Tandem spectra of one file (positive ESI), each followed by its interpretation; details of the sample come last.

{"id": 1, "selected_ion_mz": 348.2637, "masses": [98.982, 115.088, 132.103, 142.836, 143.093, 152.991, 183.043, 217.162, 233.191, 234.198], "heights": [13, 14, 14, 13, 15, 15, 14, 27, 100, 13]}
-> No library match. No formula scored well. Small ions: 132.103 C6H14NO2+, 115.088 C5H11N2O+. It comes off at 5.0 min.

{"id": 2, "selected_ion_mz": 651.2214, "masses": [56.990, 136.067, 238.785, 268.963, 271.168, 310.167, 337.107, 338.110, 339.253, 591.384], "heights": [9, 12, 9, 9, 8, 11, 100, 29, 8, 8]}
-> The ion is C36H36NaO10+. This scan alone may not settle the call. It comes off at 6.4 min.

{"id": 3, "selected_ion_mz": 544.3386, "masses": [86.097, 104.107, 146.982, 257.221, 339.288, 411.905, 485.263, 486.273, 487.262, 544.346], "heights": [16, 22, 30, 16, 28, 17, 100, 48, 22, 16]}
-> A weak lead: LPC 18:1, C26H52NO7P, [M+Na]+. It comes off at 6.9 min.
Assigned peaks: 86.097 = C5H12N+ | 104.107 = C5H14NO+ | 146.982 = C2H5NaO4P+ | 485.263 = C23H43NaO7P+ loss of C3H9N

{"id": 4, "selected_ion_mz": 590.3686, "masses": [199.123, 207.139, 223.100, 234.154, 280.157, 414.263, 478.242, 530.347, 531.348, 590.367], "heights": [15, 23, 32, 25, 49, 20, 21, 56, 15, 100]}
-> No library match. No formula scored well. Mass differences fit C2H4O2 to 530.347. It comes off at 8.7 min.

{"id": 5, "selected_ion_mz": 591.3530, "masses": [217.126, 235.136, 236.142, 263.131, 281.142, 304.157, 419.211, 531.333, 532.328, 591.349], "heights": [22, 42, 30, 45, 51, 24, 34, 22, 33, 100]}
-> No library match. No formula scored well. Mass differences fit C2H4O2 to 531.333. It comes off at 9.0 min.

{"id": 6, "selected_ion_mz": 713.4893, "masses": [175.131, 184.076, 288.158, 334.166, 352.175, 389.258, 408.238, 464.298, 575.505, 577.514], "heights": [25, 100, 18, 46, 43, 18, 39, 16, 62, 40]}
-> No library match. No formula scored well. It comes off at 9.4 min.

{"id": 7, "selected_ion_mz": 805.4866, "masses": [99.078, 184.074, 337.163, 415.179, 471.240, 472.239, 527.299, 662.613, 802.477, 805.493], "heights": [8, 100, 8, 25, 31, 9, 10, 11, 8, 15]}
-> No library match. No formula scored well. It comes off at 9.5 min.

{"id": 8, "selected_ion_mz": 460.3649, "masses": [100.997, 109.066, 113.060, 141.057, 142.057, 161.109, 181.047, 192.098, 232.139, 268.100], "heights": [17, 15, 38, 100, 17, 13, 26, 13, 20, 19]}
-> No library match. No formula scored well. Small ions: 109.066 C7H9O+. It comes off at 9.5 min.

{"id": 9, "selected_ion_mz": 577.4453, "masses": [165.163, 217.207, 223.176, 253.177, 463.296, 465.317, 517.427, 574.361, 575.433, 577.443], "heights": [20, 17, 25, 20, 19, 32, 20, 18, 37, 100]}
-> Best ion formula, uncertain: C35H61O6+. Some main peaks are unassigned, so the spectrum may be mixed. It comes off at 11.5 min.

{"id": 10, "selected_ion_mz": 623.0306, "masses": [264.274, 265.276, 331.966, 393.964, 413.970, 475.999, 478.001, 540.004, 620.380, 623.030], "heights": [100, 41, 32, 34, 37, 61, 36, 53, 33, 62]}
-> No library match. No formula scored well. It comes off at 11.7 min.

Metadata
Source given for the study: Homo sapiens
MS platform: maXis
Preparation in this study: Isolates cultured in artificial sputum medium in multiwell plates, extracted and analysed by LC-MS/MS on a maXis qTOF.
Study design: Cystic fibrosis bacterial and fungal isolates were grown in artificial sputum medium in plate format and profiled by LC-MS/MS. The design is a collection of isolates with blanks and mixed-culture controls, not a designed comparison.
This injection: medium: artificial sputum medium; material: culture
Data set: CF Strains ASM Media
